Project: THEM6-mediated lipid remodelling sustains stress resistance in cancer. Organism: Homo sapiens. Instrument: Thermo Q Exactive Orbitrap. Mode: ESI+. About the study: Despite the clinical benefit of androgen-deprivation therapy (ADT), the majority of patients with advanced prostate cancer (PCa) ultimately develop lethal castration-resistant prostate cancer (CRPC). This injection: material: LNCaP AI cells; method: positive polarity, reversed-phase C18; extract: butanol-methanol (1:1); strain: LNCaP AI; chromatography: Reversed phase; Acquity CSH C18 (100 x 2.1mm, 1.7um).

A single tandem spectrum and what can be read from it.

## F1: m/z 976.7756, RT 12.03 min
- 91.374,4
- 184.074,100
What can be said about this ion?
Likely the lipid PC 50:5 (C58H106NO8P, [M+H]+). Confidence 0.72.
Peak assignments: m/z 184.074 C5H15NO4P+
